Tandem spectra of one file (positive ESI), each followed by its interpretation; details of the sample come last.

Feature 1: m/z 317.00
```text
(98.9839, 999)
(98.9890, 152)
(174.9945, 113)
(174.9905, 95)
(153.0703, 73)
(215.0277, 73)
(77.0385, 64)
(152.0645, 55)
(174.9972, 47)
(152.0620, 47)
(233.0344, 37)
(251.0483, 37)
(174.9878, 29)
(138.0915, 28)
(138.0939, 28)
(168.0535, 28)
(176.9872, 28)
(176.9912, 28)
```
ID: Small ions: 77.0385 C6H5+. RT = 375 s

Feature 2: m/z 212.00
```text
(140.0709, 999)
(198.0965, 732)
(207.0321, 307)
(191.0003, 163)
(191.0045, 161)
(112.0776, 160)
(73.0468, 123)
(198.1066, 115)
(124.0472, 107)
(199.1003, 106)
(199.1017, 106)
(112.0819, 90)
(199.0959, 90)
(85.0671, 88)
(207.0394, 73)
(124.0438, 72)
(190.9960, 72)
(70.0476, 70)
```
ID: Not annotated. RT = 320 s

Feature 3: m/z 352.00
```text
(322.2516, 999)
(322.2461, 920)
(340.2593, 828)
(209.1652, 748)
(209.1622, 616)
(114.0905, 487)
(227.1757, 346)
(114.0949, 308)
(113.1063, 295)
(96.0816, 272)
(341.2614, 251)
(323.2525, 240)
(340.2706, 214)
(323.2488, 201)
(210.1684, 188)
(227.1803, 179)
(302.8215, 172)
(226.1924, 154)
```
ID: Not annotated. RT = 424 s

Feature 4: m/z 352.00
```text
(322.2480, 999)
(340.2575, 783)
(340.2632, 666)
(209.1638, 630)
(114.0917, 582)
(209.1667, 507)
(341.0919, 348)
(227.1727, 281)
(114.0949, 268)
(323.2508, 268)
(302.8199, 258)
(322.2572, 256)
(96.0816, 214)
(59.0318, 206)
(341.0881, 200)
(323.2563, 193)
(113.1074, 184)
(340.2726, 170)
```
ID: Small ions: 114.0917 C6H12NO+, 113.1074 C6H13N2+. RT = 420 s

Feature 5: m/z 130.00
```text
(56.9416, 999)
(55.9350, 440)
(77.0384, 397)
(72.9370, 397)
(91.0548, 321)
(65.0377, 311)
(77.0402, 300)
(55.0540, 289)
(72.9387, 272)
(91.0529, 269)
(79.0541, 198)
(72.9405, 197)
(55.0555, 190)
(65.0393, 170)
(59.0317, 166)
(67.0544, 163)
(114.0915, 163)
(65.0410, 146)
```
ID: No annotation. RT = 391 s

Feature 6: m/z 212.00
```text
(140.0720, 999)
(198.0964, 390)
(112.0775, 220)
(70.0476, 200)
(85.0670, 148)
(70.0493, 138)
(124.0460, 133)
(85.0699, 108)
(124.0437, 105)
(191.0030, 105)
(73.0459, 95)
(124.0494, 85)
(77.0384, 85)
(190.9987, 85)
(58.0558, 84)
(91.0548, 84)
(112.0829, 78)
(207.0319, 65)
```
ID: Small ions: 77.0384 C6H5+. RT = 321 s

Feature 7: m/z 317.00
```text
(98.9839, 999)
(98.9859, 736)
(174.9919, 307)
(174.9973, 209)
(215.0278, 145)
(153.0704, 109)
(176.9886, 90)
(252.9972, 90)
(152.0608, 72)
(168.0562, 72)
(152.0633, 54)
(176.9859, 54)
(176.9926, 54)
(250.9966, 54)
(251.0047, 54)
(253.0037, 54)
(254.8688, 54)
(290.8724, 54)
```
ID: Unassigned. RT = 398 s

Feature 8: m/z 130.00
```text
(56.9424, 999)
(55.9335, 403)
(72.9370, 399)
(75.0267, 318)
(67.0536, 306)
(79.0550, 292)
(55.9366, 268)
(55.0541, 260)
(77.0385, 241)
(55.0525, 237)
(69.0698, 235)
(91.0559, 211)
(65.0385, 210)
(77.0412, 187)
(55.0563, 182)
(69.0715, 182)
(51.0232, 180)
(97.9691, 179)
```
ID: Unknown. RT = 373 s

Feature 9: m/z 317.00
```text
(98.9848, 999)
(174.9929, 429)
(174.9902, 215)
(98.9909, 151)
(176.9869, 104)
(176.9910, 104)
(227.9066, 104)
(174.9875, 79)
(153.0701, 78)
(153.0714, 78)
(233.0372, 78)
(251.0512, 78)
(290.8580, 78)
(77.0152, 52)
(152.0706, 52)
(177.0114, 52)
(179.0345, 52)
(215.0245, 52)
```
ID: Unknown. RT = 315 s

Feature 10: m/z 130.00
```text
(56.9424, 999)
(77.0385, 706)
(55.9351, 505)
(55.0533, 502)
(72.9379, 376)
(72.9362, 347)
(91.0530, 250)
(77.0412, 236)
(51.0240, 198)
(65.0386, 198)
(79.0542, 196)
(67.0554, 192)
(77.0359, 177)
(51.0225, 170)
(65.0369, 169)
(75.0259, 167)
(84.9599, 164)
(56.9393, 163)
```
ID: No annotation. RT = 399 s

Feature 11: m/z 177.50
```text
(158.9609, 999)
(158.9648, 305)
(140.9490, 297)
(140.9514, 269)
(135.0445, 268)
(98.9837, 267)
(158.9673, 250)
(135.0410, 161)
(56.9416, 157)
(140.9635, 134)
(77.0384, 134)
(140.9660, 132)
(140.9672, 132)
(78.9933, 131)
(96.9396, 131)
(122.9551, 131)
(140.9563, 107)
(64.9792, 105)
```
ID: Likely inorganic or metal-containing ion. RT = 204 s

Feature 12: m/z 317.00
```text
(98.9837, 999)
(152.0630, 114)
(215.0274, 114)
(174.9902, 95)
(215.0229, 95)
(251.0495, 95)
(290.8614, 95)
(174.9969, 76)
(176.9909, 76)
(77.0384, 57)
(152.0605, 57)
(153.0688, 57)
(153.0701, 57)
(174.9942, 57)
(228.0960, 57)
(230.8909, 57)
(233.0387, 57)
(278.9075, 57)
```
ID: Small ions: 77.0384 C6H5+. RT = 187 s

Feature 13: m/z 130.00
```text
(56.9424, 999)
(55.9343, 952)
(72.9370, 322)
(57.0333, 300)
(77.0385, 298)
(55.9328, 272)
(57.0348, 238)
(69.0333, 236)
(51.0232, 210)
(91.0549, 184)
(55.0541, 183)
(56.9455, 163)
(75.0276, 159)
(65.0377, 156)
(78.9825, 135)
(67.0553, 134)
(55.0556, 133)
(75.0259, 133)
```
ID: Not annotated. RT = 224 s

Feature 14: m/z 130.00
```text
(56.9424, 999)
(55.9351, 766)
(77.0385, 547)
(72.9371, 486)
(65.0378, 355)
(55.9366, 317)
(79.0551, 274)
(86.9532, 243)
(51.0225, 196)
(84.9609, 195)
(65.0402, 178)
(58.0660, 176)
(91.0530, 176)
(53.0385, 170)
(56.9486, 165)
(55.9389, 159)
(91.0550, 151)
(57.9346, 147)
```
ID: Not annotated. RT = 359 s

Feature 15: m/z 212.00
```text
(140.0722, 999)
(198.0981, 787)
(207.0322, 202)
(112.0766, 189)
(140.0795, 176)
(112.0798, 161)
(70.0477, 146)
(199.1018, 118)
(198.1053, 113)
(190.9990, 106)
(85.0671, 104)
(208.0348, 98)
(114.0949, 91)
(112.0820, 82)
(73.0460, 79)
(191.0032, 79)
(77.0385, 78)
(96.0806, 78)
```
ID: Small ions: 77.0385 C6H5+. RT = 319 s

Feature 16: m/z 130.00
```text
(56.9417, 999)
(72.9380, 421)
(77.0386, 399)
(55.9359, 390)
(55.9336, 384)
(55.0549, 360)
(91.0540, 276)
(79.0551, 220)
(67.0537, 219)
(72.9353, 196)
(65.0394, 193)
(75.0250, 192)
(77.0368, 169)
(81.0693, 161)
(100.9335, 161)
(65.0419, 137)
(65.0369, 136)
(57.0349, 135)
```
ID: No confident match or formula. RT = 371 s

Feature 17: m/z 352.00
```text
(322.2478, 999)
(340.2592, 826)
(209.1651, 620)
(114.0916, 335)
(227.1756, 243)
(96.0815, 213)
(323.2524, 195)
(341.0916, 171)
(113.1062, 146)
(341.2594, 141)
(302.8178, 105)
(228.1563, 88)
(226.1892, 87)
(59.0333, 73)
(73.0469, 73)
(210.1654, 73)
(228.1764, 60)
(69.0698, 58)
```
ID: Small ions: 114.0916 C6H12NO+, 69.0698 C5H9+. RT = 422 s

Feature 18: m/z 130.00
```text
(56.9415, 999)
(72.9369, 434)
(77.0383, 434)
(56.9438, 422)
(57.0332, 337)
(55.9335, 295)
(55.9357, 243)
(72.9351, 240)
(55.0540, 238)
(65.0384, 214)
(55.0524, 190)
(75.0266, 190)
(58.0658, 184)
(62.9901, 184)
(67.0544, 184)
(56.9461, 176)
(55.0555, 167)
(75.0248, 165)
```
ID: No annotation. RT = 246 s

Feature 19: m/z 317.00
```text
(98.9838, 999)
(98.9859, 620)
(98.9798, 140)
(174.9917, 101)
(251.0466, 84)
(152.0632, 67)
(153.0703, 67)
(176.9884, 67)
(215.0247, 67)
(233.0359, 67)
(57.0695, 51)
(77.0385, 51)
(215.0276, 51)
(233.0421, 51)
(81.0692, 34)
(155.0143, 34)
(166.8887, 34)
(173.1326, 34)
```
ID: Small ions: 77.0385 C6H5+, 57.0695 C4H9+. RT = 344 s

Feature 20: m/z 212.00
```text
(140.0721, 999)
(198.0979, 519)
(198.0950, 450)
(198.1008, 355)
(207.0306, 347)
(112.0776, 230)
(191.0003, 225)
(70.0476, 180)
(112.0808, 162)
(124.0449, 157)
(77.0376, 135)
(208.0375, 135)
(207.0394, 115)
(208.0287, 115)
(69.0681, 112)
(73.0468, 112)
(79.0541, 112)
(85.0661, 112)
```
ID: Unassigned. RT = 319 s

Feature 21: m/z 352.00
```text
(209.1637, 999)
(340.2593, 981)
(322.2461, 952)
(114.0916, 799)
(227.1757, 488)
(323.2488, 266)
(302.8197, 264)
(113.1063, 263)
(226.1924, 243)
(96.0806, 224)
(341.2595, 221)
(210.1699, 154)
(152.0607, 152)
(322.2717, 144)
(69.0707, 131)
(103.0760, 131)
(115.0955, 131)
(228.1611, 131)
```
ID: Small ions: 114.0916 C6H12NO+, 96.0806 C6H10N+. RT = 422 s

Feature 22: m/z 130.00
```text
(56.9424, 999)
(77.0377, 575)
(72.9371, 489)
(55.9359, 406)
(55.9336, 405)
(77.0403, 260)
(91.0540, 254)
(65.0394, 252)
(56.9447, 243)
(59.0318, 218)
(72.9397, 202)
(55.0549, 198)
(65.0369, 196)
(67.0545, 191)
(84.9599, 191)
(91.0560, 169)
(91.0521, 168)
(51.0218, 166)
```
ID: No confident match or formula. RT = 376 s

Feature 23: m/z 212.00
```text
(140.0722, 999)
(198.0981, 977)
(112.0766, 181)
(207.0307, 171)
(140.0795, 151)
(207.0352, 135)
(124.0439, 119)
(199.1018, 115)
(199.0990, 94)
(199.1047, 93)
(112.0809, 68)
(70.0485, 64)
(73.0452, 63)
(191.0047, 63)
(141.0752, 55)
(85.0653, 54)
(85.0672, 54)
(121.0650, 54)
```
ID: Not annotated. RT = 335 s

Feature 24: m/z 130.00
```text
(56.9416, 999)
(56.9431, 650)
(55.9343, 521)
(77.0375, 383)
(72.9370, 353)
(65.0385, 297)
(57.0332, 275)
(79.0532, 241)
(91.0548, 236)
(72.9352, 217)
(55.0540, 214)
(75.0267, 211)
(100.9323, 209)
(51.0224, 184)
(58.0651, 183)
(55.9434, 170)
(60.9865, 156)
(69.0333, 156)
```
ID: Unassigned. RT = 249 s

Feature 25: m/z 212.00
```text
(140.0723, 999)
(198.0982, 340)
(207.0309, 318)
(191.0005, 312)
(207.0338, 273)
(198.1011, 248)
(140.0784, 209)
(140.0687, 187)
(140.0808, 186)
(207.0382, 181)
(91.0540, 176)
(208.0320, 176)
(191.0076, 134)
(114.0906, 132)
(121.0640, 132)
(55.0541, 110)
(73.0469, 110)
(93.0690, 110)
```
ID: No confident match or formula. RT = 337 s

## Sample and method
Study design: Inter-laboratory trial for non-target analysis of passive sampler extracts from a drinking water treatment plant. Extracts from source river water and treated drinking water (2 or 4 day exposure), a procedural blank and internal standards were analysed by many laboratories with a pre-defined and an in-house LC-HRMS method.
Run type: blank
Method: in-house method, reversed-phase LC-HRMS
MassIVE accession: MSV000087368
